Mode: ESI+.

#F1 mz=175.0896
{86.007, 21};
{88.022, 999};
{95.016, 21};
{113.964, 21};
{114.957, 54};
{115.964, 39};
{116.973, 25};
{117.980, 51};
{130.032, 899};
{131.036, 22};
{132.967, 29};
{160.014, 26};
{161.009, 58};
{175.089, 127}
Ion C7H15N2OS+, likely [M+H]+ of C7H14N2OS; structure open. (p = 0.89). Observed at 21.8 min. CE 30.
Structure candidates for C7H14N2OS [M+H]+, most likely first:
  N,N-dimethylmorpholine-4-carbothioamide, CN(C)C(=S)N1CCOCC1 0.36
  other 0.64
Peak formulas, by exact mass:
  175.089 C7H15N2OS+ precursor
  130.032 C5H8NOS+ (loss of C2H7N)
  88.022 C3H6NS+ (loss of C4H9NO)

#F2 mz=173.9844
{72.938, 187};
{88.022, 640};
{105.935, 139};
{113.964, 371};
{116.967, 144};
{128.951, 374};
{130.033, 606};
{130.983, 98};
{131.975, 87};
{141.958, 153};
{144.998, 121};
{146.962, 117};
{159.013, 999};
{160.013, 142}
Likely inorganic or metal-containing ion. (p = 0.80). Observed at 21.8 min. CE 30.

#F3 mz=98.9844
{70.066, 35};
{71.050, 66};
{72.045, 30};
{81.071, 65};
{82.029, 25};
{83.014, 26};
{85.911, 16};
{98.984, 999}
Formula: undetermined. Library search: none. Observed at 21.8 min. CE 30.

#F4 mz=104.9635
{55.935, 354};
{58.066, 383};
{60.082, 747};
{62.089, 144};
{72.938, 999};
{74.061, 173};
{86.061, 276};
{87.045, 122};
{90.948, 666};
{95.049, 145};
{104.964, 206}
Probably not a sample metabolite as such: iron adduct ion, FeCH5O2+. (p = 0.97). Observed at 21.8 min. CE 30.

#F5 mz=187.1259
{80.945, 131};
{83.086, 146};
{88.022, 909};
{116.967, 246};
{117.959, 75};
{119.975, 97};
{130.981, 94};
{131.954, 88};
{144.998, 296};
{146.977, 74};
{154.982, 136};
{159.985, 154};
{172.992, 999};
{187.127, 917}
Ion C9H19N2S+, likely [M+H]+ of C9H18N2S; structure open. Observed at 21.8 min. CE 30.

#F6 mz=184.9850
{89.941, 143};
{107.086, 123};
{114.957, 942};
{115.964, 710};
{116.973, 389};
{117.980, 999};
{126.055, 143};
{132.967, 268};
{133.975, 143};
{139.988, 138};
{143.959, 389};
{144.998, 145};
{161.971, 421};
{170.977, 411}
Likely inorganic or metal-containing ion. (p = 0.80). Observed at 21.8 min. CE 30.

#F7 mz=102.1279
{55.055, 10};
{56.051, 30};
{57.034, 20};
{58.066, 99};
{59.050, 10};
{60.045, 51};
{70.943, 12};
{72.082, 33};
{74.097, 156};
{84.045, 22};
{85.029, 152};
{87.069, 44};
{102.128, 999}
Ion C6H16N+, likely [M+H]+ of C6H15N; structure open. Observed at 21.9 min. CE 30.

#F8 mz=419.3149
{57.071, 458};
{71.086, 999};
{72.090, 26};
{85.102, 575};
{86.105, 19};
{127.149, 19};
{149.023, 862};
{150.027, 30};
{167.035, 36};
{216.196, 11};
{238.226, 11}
Fragments with one fitting formula: 85.102 C6H13+, 71.086 C5H11+. Formula: undetermined. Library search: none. Observed at 21.9 min. CE 30.

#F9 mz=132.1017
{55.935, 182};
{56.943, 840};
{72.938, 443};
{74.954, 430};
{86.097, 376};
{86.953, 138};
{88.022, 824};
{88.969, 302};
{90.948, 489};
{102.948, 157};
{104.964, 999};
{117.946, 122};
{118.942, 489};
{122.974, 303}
Composition C6H14NO2+; not identified further. Much of the strong signal is not assigned to this ion. Observed at 21.9 min. CE 30.

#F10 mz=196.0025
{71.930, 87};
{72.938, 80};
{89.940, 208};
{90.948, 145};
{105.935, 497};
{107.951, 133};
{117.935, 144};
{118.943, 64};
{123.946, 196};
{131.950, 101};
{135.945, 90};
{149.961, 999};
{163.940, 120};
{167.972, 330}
Likely inorganic or metal-containing ion. (p = 0.80). Observed at 21.9 min. CE 30.

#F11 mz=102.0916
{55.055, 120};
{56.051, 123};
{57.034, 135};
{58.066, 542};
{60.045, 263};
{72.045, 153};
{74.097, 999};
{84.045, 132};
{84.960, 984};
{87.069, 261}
Best ion formula, uncertain: C5H12NO+. (p = 0.84). Observed at 21.9 min. CE 30.
Peak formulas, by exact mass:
  74.097 C4H12N+ (loss of CO)
  72.045 C3H6NO+ (loss of C2H6)
  60.045 C2H6NO+ (loss of C3H6)
  58.066 C3H8N+ (loss of C2H4O)
  57.034 C3H5O+ (loss of C2H7N)
  56.051 C3H6N+ (loss of C2H6O)
  55.055 C4H7+ (loss of CH5NO)

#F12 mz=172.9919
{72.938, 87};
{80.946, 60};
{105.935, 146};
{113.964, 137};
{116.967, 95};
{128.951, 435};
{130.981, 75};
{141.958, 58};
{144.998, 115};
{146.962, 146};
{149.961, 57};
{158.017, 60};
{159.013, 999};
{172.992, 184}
Likely inorganic or metal-containing ion. (p = 0.80). Observed at 21.9 min. CE 30.

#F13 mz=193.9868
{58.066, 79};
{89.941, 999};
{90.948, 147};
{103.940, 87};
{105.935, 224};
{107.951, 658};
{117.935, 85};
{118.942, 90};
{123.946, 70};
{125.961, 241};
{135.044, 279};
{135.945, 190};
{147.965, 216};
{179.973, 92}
Likely inorganic or metal-containing ion. (p = 0.80). Observed at 21.9 min. CE 30.

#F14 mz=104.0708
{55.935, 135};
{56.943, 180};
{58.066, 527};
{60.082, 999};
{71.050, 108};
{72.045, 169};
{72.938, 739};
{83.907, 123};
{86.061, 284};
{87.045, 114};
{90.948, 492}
Best ion formula, uncertain: C4H10NO2+. Another ion of the same compound would help confirm this. (p = 0.83). Observed at 21.9 min. CE 30.
Peak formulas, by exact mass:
  87.045 C4H7O2+ (loss of NH3)
  86.061 C4H8NO+ (loss of H2O)
  72.045 C3H6NO+ (loss of CH4O)
  60.082 C3H10N+ (loss of CO2)
  58.066 C3H8N+ (loss of CH2O2)

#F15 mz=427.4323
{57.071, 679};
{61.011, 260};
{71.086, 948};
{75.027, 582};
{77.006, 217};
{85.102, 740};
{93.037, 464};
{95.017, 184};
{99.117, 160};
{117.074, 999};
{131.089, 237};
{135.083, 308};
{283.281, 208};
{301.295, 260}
Fragments with one fitting formula: 99.117 C7H15+, 85.102 C6H13+, 71.086 C5H11+. Formula: undetermined. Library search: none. Observed at 21.9 min. CE 30.

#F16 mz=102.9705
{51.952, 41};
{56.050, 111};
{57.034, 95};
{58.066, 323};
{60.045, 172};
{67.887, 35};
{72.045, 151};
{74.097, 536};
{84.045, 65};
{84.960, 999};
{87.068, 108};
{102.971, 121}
Losses from the precursor: H2O to 84.960. Formula: undetermined. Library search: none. Observed at 22.0 min. CE 30.

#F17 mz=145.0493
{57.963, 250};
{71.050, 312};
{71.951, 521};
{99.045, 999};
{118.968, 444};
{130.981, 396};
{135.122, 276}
Composition C6H9O4+; not identified further. Much of the strong signal is not assigned to this ion. Observed at 22.0 min. CE 30.

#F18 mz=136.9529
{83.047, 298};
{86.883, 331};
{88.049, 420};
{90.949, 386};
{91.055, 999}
Probably not a sample metabolite as such: iron adduct ion, FeCH5O4+. This scan alone may not settle the call. (p = 0.93). Observed at 22.0 min. CE 30.

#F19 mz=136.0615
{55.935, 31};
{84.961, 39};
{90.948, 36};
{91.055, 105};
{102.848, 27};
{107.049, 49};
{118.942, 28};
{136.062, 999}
Best ion formula, uncertain: C5H6N5+. May be an in-source fragment. Observed at 22.0 min. CE 30.

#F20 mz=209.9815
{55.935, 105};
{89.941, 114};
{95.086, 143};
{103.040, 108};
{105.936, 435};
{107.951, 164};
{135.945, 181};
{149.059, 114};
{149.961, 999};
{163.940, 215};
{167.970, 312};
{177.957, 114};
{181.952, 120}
Likely inorganic or metal-containing ion. (p = 0.80). Observed at 22.0 min. CE 30.

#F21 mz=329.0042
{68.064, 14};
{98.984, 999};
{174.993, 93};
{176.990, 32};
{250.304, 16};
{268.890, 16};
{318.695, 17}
Best ion formula, uncertain: C9H19Cl3O4P+. What was isolated is the M+2 isotope of that ion. (p = 0.72). Observed at 22.0 min. CE 30.

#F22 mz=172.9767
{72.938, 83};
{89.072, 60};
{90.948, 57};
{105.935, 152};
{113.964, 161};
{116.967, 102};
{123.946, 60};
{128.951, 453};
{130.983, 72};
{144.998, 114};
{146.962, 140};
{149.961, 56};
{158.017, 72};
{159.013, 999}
Likely inorganic or metal-containing ion. (p = 0.80). Observed at 22.0 min. CE 30.

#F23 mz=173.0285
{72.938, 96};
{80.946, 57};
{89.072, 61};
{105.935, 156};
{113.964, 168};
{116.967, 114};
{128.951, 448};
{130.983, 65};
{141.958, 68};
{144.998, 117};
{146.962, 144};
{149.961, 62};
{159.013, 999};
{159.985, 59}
Likely inorganic or metal-containing ion. (p = 0.80). Observed at 22.0 min. CE 30.

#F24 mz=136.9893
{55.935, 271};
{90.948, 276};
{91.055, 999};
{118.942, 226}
Likely inorganic or metal-containing ion. (p = 0.80). Observed at 22.0 min. CE 30.

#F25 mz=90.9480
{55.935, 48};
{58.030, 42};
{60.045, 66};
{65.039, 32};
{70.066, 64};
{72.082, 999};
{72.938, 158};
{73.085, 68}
Losses from the precursor: H2O to 72.938. Formula: undetermined. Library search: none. Observed at 22.0 min. CE 30.

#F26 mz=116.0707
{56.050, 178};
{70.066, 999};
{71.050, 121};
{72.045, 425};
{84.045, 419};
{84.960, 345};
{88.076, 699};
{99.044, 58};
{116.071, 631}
Ion C5H10NO2+, likely [M+H]+ of C5H9NO2; structure open. (p = 0.77). Observed at 22.1 min. CE 30.
Peak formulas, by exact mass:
  116.071 C5H10NO2+ precursor
  99.044 C5H7O2+ (loss of NH3)
  88.076 C4H10NO+ (loss of CO)
  84.045 C4H6NO+ (loss of CH4O)
  72.045 C3H6NO+ (loss of C2H4O)
  71.050 C4H7O+ (loss of CH3NO)
  70.066 C4H8N+ (loss of CH2O2)
  56.050 C3H6N+ (loss of C2H4O2)

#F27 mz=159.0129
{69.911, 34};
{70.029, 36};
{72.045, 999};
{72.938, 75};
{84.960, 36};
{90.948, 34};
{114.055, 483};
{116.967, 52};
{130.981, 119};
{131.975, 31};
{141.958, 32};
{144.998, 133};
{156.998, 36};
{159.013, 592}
Likely inorganic or metal-containing ion. This scan alone may not settle the call. (p = 0.78). Observed at 22.1 min. CE 30.

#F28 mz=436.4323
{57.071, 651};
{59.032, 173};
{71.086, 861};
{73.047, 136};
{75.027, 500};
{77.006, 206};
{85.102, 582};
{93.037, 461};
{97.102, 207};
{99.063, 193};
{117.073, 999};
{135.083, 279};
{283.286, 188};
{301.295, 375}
Fragments with one fitting formula: 97.102 C7H13+, 85.102 C6H13+, 71.086 C5H11+. Formula: undetermined. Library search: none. Observed at 22.1 min. CE 30.

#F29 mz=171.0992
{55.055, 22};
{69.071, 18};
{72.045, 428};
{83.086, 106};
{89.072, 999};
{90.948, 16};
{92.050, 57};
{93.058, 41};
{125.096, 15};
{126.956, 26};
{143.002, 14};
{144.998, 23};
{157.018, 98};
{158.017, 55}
Composition C12H12N+; not identified further. What was isolated is the M+1 isotope of that ion. Observed at 22.1 min. CE 30.

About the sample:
Source: Homo sapiens
Instrument: Agilent 6545 QTOF
Sample: extract: 80% methanol; genotype: control (empty vector); strain: MDA-MB-231; material: breast cancer cells; chromatography: Reversed phase; Agilent InfityLab Poroshell 120 SB-C18 (100 x 2.1mm, 2.7um)
Data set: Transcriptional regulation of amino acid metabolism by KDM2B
